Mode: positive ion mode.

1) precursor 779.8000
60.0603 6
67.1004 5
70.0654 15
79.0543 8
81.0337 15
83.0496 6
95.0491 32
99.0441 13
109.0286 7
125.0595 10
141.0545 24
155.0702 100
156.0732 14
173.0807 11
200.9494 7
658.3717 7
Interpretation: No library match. No confident formula. Small ions: 155.0702 C8H11O3+, 141.0545 C7H9O3+, 125.0595 C7H9O2+, 109.0286 C6H5O2+, 99.0441 C5H7O2+, 95.0491 C6H7O+, 83.0496 C5H7O+, 81.0337 C5H5O+, 79.0543 C6H7+, 70.0654 C4H8N+. Retention 290 s.

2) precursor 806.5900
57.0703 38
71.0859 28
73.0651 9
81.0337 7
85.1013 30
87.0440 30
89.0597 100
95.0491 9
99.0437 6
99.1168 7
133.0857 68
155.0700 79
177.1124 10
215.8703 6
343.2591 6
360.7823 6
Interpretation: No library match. No confident formula. Small ions: 99.1168 C7H15+, 95.0491 C6H7O+, 89.0597 C4H9O2+, 87.0440 C4H7O2+, 85.1013 C6H13+, 81.0337 C5H5O+, 73.0651 C4H9O+, 71.0859 C5H11+, 57.0703 C4H9+. Possible markers: 89.0597 (polyethylene glycol unit). Retention 378 s.

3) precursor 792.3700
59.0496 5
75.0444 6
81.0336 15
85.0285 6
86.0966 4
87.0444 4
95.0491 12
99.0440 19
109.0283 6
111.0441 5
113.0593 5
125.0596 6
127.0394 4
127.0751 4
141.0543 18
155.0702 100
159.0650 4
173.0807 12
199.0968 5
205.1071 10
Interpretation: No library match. No confident formula. Small ions: 155.0702 C8H11O3+, 125.0596 C7H9O2+, 109.0283 C6H5O2+, 99.0440 C5H7O2+, 95.0491 C6H7O+, 85.0285 C4H5O2+, 81.0336 C5H5O+, 75.0444 C3H7O2+, 59.0496 C3H7O+. Retention 298 s.

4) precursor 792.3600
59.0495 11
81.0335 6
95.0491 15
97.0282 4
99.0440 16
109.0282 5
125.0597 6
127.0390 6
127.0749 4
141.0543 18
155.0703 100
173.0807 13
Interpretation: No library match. No confident formula. Small ions: 155.0703 C8H11O3+, 127.0390 C6H7O3+, 125.0597 C7H9O2+, 99.0440 C5H7O2+, 95.0491 C6H7O+, 81.0335 C5H5O+, 59.0495 C3H7O+. Retention 345 s.

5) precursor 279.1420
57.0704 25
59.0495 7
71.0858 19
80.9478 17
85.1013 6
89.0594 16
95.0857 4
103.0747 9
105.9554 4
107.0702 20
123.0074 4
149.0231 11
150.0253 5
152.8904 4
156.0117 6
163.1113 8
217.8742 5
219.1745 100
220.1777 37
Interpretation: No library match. No confident formula. Small ions: 107.0702 C4H11O3+, 89.0594 C4H9O2+, 85.1013 C6H13+, 71.0858 C5H11+, 59.0495 C3H7O+, 57.0704 C4H9+. Possible markers: 89.0594 (polyethylene glycol unit). Retention 379 s.

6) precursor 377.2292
81.0336 3 C5H5O+
91.9280 3
95.0492 6 C6H7O+
125.0598 6 C7H9O2+
132.1056 3
135.1160 3 C10H15+
141.0545 4 C7H9O3+
155.0701 12 C8H11O3+
359.2185 5 C20H32NaO4+
377.2302 100 C20H34NaO5+ (precursor)
Interpretation: Tentatively alprostadil, CCCCCC(O)C=CC1C(O)CC(=O)C1CCCCCCC(=O)O (C20H34O5, [M+Na]+). Class: Fatty Acyls. Estimated probability 0.62. Retention 287 s.
Candidates for C20H34O5 [M+Na]+, with the chance of each: alprostadil, CCCCCC(O)C=CC1C(O)CC(=O)C1CCCCCCC(=O)O 62% | 5-F2c-IsoP, CCCCCC=CCC1C(O)CC(O)C1C=CC(O)CCCC(=O)O 10% | Prostaglandin H1, CCCCCC(O)C=CC1C2CC(OO2)C1CCCCCCC(=O)O 10% | CCCCCC1C(O)CC(=O)C1C=CC(O)CCCCCCC(=O)O 5% | other 13%

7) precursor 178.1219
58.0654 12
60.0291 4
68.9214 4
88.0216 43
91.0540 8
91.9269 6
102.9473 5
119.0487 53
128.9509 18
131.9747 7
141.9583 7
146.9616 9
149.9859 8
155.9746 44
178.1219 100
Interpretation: Composition C11H16NO+; not identified further. Retention 380 s.

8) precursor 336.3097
57.0703 58 C4H9+
59.0494 7 C3H7O+
71.0858 43 C5H11+
83.0856 7 C6H11+
85.1012 41 C6H13+
87.0441 12 C4H7O2+
89.0597 100
103.0387 29 C4H7O3+
103.0751 50 C5H11O2+
107.0701 31 C4H11O3+
119.0703 11 C5H11O3+
133.0858 31
147.0652 14
151.0964 47 C6H15O4+
163.1435 7
165.0753 11
177.9152 7
Interpretation: [M+NH4]+ of C18H38O4; probably Triethylene Glycol Monododecyl Ether, CCCCCCCCCCCCOCCOCCOCCO or a near isomer. Estimated probability 0.75. Retention 382 s.
Candidates for C18H38O4 [M+NH4]+, with the chance of each: Triethylene Glycol Monododecyl Ether, CCCCCCCCCCCCOCCOCCOCCO 75% | 2-[2-[2-(10-methylundecoxy)ethoxy]ethoxy]ethanol, CC(C)CCCCCCCCCOCCOCCOCCO 3% | other 22%

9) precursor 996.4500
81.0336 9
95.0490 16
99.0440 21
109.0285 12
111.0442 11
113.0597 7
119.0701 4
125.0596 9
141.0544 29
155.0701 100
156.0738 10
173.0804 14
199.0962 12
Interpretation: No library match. No confident formula. Small ions: 155.0701 C8H11O3+, 141.0544 C7H9O3+, 125.0596 C7H9O2+, 113.0597 C6H9O2+, 111.0442 C6H7O2+, 109.0285 C6H5O2+, 99.0440 C5H7O2+, 95.0490 C6H7O+, 81.0336 C5H5O+. Retention 334 s.

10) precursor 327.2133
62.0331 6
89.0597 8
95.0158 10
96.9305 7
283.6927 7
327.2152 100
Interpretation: Composition C16H32NaO5+; not identified further. Another ion of the same compound would help confirm this. Retention 363 s.

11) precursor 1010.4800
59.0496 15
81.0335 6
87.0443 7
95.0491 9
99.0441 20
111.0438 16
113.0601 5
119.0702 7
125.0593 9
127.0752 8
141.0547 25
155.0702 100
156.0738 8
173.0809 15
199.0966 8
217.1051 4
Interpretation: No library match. No confident formula. Small ions: 155.0702 C8H11O3+, 141.0547 C7H9O3+, 127.0752 C7H11O2+, 119.0702 C5H11O3+, 113.0601 C6H9O2+, 99.0441 C5H7O2+, 95.0491 C6H7O+, 87.0443 C4H7O2+, 81.0335 C5H5O+, 59.0496 C3H7O+. Retention 345 s.

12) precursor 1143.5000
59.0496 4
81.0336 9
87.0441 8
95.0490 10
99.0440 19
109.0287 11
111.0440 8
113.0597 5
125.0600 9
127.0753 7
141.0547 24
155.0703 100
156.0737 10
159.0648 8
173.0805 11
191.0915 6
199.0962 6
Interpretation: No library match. No confident formula. Small ions: 155.0703 C8H11O3+, 141.0547 C7H9O3+, 127.0753 C7H11O2+, 125.0600 C7H9O2+, 113.0597 C6H9O2+, 111.0440 C6H7O2+, 109.0287 C6H5O2+, 99.0440 C5H7O2+, 87.0441 C4H7O2+, 81.0336 C5H5O+. Retention 297 s.

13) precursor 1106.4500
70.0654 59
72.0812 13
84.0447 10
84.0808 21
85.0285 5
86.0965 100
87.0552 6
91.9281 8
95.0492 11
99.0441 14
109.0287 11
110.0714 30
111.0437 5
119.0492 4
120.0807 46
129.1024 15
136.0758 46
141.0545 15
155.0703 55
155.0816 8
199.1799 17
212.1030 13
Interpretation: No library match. No confident formula. Small ions: 155.0816 C7H11N2O2+, 155.0703 C8H11O3+, 141.0545 C7H9O3+, 136.0758 C8H10NO+, 129.1024 C6H13N2O+, 120.0807 C8H10N+, 109.0287 C6H5O2+, 99.0441 C5H7O2+, 95.0492 C6H7O+, 87.0552 C3H7N2O+, 86.0965 C5H12N+, 85.0285 C4H5O2+, 84.0808 C5H10N+, 84.0447 C4H6NO+, 72.0812 C4H10N+, 70.0654 C4H8N+. Possible markers: 136.0758 (tyrosine immonium), 120.0807 (phenylalanine immonium), 86.0965 (leucine or isoleucine immonium). Retention 294 s.

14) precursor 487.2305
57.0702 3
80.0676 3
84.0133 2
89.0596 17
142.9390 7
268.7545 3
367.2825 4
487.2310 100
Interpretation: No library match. No confident formula. Small ions: 89.0596 C4H9O2+, 57.0702 C4H9+. Possible markers: 89.0596 (polyethylene glycol unit). Retention 386 s.

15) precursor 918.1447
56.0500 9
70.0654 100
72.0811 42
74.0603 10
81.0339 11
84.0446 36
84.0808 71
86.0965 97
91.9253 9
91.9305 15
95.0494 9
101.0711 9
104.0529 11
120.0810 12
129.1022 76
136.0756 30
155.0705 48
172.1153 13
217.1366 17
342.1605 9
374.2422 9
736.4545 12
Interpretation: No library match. No confident formula. Small ions: 155.0705 C8H11O3+, 136.0756 C8H10NO+, 129.1022 C6H13N2O+, 120.0810 C8H10N+, 101.0711 C4H9N2O+, 95.0494 C6H7O+, 86.0965 C5H12N+, 84.0808 C5H10N+, 84.0446 C4H6NO+, 81.0339 C5H5O+, 74.0603 C3H8NO+, 72.0811 C4H10N+, 70.0654 C4H8N+, 56.0500 C3H6N+. Possible markers: 136.0756 (tyrosine immonium), 86.0965 (leucine or isoleucine immonium), 84.0808 (lysine or pipecolate immonium). Retention 299 s.

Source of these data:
Sample origin: Homo sapiens
Acquired on: Q Exactive
Preparation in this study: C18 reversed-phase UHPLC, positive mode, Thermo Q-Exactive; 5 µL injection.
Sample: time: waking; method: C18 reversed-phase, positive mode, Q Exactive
Study: SEED - - part 1 Jan 2018
Tags: SEED, Human
